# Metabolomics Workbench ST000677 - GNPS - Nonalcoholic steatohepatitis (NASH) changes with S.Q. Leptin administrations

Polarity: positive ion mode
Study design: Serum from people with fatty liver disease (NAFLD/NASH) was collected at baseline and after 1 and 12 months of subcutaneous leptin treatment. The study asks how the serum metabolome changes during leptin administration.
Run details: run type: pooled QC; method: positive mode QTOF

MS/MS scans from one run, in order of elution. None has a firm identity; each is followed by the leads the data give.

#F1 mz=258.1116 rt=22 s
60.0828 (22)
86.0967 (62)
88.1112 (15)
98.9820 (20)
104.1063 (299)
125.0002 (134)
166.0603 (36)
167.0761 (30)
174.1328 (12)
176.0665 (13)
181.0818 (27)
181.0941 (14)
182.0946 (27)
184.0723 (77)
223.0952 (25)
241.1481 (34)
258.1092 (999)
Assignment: By mass alone: 104.1063 C5H14NO+, 86.0967 C5H12N+. Commonly read as 104.1063 (choline), though other structures fit. No formula scored well. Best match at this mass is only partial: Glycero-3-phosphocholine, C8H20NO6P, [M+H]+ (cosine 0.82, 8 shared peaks).

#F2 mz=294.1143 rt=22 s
103.0546 (170) [C8H7+]
114.0650 (56)
117.0722 (30)
161.0958 (75)
194.1071 (19)
203.1028 (24)
206.0959 (71) [C15H12N+]
221.1181 (24)
234.0900 (148) [C16H12NO+]
276.1015 (454) [C18H14NO2+]
277.1812 (22)
294.1114 (999) [C18H16NO3+ precursor]
Assignment: [M+H]+ of C18H15NO3; best candidate, uncertain: oxaprozin, O=C(O)CCc1nc(-c2ccccc2)c(-c2ccccc2)o1. Estimated probability 0.51.
Candidates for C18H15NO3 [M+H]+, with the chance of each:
- oxaprozin, O=C(O)CCc1nc(-c2ccccc2)c(-c2ccccc2)o1, p=0.51
- other, p=0.49

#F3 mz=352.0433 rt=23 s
104.9926 (387)
105.9951 (155)
112.8938 (165)
115.0343 (233)
134.9984 (54)
141.0115 (78) [C5H5N2OS+ from *C(=O)Nc1ncc(C)s1]
156.0448 (49) [C10H6NO+]
186.9949 (361)
187.9991 (666)
269.0002 (421)
269.8383 (84)
270.0018 (999) [C11H10O4S2+•]
270.8254 (103)
292.0375 (45) [C12H10N3O4S+]
292.1991 (45)
Assignment: [M+H]+ of C14H13N3O4S2, probably Meloxicam, Cc1cnc(NC(=O)C2=C(O)c3ccccc3S(=O)(=O)N2C)s1. Likely class: Benzothiazines. Estimated probability 0.86.
Candidates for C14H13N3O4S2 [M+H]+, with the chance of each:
- Meloxicam, Cc1cnc(NC(=O)C2=C(O)c3ccccc3S(=O)(=O)N2C)s1, p=0.86
- other, p=0.14

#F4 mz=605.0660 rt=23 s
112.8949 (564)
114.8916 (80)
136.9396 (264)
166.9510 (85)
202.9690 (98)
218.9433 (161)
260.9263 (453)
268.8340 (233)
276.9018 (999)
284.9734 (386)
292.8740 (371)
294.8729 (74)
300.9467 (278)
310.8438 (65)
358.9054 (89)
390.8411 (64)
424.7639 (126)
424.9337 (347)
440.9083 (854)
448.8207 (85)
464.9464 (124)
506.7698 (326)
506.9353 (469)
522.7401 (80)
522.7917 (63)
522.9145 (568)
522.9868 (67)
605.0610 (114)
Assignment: Likely inorganic or metal-containing ion. Estimated probability 0.80.

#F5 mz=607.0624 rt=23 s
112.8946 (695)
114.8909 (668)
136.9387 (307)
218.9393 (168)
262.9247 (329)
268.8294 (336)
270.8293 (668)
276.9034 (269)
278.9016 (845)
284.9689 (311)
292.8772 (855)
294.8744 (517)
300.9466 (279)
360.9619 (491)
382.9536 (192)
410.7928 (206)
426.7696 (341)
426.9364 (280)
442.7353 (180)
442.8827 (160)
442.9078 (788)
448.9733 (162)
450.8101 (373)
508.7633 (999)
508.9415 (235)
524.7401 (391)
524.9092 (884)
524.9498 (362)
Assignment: Likely inorganic or metal-containing ion. Estimated probability 0.80.

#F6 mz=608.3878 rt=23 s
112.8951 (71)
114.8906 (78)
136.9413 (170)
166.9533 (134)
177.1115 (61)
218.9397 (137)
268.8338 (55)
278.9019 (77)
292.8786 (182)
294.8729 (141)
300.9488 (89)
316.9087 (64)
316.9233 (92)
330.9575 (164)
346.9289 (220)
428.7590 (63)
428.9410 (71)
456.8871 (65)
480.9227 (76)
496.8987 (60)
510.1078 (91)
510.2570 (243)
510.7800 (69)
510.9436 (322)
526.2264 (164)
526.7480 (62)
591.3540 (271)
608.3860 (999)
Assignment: Tentative composition C26H58NO14+. This scan alone may not settle the call.

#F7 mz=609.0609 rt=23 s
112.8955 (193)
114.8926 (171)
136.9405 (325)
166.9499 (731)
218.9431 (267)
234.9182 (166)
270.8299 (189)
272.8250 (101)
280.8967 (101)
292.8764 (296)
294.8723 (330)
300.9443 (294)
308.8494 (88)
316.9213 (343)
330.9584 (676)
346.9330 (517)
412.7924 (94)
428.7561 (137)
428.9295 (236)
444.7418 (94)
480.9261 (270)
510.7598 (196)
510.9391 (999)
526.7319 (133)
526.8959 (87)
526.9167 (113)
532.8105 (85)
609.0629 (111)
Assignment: Likely inorganic or metal-containing ion. Estimated probability 0.80.

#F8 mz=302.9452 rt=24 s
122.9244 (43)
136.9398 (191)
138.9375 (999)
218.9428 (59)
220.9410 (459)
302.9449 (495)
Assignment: Likely inorganic or metal-containing ion. Estimated probability 0.80.

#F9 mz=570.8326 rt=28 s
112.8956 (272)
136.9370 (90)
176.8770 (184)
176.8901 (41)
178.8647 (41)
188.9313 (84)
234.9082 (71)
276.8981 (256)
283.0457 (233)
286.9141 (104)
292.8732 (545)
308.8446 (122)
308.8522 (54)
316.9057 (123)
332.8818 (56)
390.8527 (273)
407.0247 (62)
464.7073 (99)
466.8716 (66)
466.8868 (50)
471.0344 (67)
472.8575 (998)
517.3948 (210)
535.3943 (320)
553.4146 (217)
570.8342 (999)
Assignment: Likely inorganic or metal-containing ion. Estimated probability 0.65.

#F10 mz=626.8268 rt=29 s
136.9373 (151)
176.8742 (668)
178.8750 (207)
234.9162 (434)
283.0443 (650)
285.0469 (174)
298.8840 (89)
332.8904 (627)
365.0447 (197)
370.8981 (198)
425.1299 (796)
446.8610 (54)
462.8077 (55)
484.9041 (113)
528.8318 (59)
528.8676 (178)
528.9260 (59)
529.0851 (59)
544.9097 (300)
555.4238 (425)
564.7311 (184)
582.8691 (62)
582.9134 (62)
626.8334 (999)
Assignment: Likely inorganic or metal-containing ion. Estimated probability 0.65.

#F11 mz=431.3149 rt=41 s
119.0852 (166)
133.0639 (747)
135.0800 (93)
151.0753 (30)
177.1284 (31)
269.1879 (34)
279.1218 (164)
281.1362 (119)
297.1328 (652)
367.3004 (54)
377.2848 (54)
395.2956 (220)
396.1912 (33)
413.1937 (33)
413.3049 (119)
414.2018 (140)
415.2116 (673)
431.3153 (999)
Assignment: [M+H]+ of C27H42O4, probably CC(CCCC(C)C1CCC2C3C(O)CC4=CC(=O)CCC4(C)C3CCC12C)C(=O)O.

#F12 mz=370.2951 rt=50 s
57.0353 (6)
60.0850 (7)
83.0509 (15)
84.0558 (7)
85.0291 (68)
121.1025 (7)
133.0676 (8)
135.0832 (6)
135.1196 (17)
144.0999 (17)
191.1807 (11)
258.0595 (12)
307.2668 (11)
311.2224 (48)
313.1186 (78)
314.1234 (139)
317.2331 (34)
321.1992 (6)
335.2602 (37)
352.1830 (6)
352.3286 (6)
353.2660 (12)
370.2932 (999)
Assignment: Tentative composition C21H40NO4+.

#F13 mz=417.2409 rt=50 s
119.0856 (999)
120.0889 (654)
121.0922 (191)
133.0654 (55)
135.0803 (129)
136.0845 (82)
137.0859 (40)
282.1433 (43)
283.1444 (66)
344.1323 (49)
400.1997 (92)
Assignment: By mass alone: 135.0803 C9H11O+, 119.0856 C9H11+. No formula scored well. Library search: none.

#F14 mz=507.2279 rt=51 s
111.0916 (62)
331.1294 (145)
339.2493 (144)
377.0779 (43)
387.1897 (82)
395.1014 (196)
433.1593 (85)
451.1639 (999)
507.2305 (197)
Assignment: Mass differences fit C4H8 to 451.1639. By mass alone: 111.0916 C6H11N2+. No formula scored well. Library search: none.

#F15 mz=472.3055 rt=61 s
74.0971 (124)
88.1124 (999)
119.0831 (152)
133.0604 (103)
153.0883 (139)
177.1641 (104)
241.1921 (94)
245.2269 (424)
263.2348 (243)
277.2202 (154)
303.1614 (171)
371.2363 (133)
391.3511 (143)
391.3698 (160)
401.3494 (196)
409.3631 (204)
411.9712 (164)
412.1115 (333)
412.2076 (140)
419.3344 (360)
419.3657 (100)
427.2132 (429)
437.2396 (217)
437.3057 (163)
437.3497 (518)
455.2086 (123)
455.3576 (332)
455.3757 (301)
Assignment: By mass alone: 88.1124 C5H14N+, 74.0971 C4H12N+. No formula scored well. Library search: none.

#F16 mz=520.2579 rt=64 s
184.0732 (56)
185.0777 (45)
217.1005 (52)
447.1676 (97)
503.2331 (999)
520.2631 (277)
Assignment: No formula scored well. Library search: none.

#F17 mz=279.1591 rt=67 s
121.0282 (46) [C7H5O2+]
149.0227 (999) [C8H5O3+]
205.0849 (110) [C12H13O3+]
279.1587 (105) [C16H23O4+ precursor]
Assignment: Likely formula C16H22O4 ([M+H]+, ion C16H23O4+). Likely class: Benzene and substituted derivatives. Estimated probability 0.88.
Candidates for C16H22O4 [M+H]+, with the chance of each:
- Octyl hydrogen phthalate, CCCCCCCCOC(=O)c1ccccc1C(=O)O, p=0.30
- Dibutyl phthalate, CCCCOC(=O)c1ccccc1C(=O)OCCCC, p=0.16
- Diisobutyl phthalate, CC(C)COC(=O)c1ccccc1C(=O)OCC(C)C, p=0.05
- Butyl isobutyl phthalate, CCCCOC(=O)c1ccccc1C(=O)OCC(C)C, p=0.03
- other, p=0.46

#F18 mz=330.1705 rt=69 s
91.0546 (584) [C7H7+]
149.0223 (872) [C8H5O3+]
205.0845 (387)
239.0692 (70)
295.2617 (47)
313.1423 (999) [C19H21O4+]
313.2331 (64)
330.1668 (65) [C19H24NO4+ precursor]
Assignment: Tentative composition C19H24NO4+. This ion alone may not settle the call. Estimated probability 0.83.

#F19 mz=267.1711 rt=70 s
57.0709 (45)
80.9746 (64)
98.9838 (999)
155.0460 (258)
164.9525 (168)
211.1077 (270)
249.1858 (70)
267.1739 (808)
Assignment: Mass differences fit C4H8 to 211.1077. Tentative formulas, best first: C12H28O4P+ (38% of fragment height). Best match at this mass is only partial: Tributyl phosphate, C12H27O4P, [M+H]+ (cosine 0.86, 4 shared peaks).
